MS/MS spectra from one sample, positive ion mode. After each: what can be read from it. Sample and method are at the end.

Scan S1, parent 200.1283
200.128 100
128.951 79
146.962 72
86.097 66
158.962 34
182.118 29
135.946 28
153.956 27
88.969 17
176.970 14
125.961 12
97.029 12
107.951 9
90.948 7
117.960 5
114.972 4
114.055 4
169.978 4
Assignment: Likely inorganic or metal-containing ion. Confidence 0.80. tR 1.0 min.

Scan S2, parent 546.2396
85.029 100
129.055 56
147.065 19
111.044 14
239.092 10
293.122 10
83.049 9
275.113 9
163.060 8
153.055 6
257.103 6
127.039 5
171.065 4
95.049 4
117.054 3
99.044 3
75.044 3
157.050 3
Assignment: Best ion formula, uncertain: C21H40NO15+. Confidence 0.70. tR 1.0 min.
Candidates, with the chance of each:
  CC1OC(OC2C(OCCCN)OC(CO)C(O)C2OC2OC(CO)C(O)C(O)C2O)C(O)C(O)C1O as [M+H]+ 7%
  C=CCOC1OC(CO)C(O)C(OC2OC(CO)C(O)C(O)C2O)C1OC1OC(C)C(O)C(O)C1O as [M+NH4]+ 5%
  C=CCOC1OC(CO)C(OC2OC(CO)C(O)C(O)C2O)C(OC2OC(C)C(O)C(O)C2O)C1O as [M+NH4]+ (in silico) 4%
  something else 84%
Peaks:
  275.113: C12H19O7+
  257.103: C12H17O6+
  239.092: C12H15O5+
  171.065: C8H11O4+
  163.060: C6H11O5+
  153.055: C8H9O3+
  147.065: C6H11O4+
  129.055: C6H9O3+
  127.039: C6H7O3+
  111.044: C6H7O2+
  85.029: C4H5O2+
  83.049: C5H7O+

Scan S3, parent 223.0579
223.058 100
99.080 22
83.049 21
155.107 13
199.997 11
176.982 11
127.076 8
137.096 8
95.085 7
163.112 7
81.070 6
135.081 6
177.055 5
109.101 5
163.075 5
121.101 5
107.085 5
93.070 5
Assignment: Best ion formula, uncertain: C9H12NaO5+. tR 2.2 min.

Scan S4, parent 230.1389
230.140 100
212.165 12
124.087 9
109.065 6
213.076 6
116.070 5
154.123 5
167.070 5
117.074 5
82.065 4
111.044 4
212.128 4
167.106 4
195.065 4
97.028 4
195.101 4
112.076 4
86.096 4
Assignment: Best ion formula, uncertain: C11H20NO4+. Confidence 0.81. tR 2.6 min.
Peaks:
  230.140: precursor
  212.128: C11H18NO3+
  195.101: C11H15O3+
  167.106: C10H15O2+
  167.070: C9H11O3+
  154.123: C9H16NO+
  116.070: C5H10NO2+
  112.076: C6H10NO+
  111.044: C6H7O2+
  109.065: C7H9O+
  97.028: C5H5O2+
  86.096: C5H12N+
  82.065: C5H8N+

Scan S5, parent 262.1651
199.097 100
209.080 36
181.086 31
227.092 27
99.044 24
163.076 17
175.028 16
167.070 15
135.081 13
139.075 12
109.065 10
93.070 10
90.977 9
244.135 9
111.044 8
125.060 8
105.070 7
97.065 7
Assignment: Best ion formula, uncertain: C12H24NO5+. Confidence 0.68. tR 2.6 min.
Peaks:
  199.097: C10H15O4+
  181.086: C10H13O3+
  167.070: C9H11O3+
  163.076: C10H11O2+
  139.075: C8H11O2+
  135.081: C9H11O+
  125.060: C7H9O2+
  111.044: C6H7O2+
  109.065: C7H9O+
  105.070: C8H9+
  99.044: C5H7O2+
  97.065: C6H9O+
  93.070: C7H9+

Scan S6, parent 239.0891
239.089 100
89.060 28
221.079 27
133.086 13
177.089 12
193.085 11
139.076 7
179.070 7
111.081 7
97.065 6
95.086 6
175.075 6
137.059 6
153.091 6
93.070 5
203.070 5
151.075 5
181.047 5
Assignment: Ion C10H16NaO5+, likely [M+Na]+ of C10H16O5; structure open. This scan alone may not settle the call. Confidence 0.87. tR 2.8 min.
Peaks:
  239.089: precursor
  221.079: C10H14NaO4+
  193.085: C9H14NaO3+
  181.047: C7H10NaO4+
  179.070: C10H11O3+
  177.089: C9H14NaO2+
  153.091: C9H13O2+
  151.075: C9H11O2+
  139.076: C8H11O2+
  133.086: C6H13O3+
  111.081: C7H11O+
  97.065: C6H9O+
  95.086: C7H11+
  93.070: C7H9+
  89.060: C4H9O2+

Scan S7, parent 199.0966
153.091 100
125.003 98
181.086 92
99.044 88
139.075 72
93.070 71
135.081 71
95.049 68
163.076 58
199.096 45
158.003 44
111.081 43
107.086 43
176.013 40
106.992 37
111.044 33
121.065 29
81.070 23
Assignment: Ion C10H15O4+, likely [M+H]+ of C10H14O4; structure open. Confidence 0.87. tR 2.7 min.
Peaks:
  199.096: precursor
  181.086: C10H13O3+
  163.076: C10H11O2+
  153.091: C9H13O2+
  139.075: C8H11O2+
  135.081: C9H11O+
  121.065: C8H9O+
  111.081: C7H11O+
  111.044: C6H7O2+
  107.086: C8H11+
  99.044: C5H7O2+
  95.049: C6H7O+
  93.070: C7H9+
  81.070: C6H9+

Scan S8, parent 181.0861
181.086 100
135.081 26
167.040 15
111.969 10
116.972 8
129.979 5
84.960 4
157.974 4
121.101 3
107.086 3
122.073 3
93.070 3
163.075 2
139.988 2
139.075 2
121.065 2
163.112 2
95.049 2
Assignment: Ion C10H13O3+, likely [M+H]+ of C10H12O3; structure open. tR 0.7 min.

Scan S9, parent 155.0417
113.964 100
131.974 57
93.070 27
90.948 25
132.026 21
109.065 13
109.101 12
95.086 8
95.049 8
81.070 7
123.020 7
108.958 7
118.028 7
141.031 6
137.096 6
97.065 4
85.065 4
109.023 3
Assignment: Small ions: 109.065 C7H9O+, 95.049 C6H7O+, 93.070 C7H9+, 81.070 C6H9+. tR 2.0 min.

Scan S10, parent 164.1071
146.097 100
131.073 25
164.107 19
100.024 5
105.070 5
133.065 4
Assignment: Likely Methcathinone, CNC(C)C(=O)c1ccccc1 (C10H13NO, [M+H]+). Confidence 0.72. tR 2.5 min.
Candidates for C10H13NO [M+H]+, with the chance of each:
  Methcathinone, CNC(C)C(=O)c1ccccc1 72%
  something else 28%
Peaks:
  164.107: precursor
  146.097: C10H12N+
  133.065: C9H9O+
  131.073: C9H9N+•
  105.070: C8H9+

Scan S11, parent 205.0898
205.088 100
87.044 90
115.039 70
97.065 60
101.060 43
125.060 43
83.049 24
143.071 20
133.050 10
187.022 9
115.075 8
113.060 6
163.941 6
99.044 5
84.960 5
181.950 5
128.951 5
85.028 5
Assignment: Tentative formulas, best first: C9H17O3S+, score 0.83. Assuming C9H17O3S+: main product ions: 143.071 C7H11O3+, 125.060 C7H9O2+, 115.075 C6H11O2+, 115.039 C5H7O3+, 113.060 C6H9O2+, 101.060 C5H9O2+, 99.044 C5H7O2+, 97.065 C6H9O+, 87.044 C4H7O2+, 85.028 C4H5O2+, 83.049 C5H7O+. tR 0.9 min.

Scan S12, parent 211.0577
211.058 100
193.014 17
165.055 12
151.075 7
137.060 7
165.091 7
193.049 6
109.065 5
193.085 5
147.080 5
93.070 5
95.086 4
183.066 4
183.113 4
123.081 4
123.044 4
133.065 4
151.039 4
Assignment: Small ions: 109.065 C7H9O+. tR 2.4 min.

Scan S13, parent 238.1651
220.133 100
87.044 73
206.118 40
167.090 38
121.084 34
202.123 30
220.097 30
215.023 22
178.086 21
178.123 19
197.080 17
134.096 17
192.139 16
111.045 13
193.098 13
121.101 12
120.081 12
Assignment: Best ion formula, uncertain: C10H24NO5+. This scan alone may not settle the call. tR 2.6 min.

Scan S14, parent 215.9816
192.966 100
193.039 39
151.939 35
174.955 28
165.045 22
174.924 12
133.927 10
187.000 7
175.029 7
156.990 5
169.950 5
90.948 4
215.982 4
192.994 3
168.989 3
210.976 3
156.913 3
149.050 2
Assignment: Likely inorganic or metal-containing ion. Confidence 0.65. tR 0.8 min.

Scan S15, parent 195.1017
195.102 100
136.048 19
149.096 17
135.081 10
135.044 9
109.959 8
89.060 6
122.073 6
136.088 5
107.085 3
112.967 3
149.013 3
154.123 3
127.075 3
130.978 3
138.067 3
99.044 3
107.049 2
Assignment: Composition C11H15O3+; not identified further. Confidence 0.99. tR 1.0 min.
Peaks:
  195.102: precursor
  149.096: C10H13O+
  136.088: C9H12O+•
  135.081: C9H11O+
  135.044: C8H7O2+
  127.075: C7H11O2+
  122.073: C8H10O+•
  107.085: C8H11+
  107.049: C7H7O+
  99.044: C5H7O2+

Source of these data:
Source given for the study: environmental samples
Mass spectrometer: Q Exactive
Sample: material: aerosol filter extract
Study: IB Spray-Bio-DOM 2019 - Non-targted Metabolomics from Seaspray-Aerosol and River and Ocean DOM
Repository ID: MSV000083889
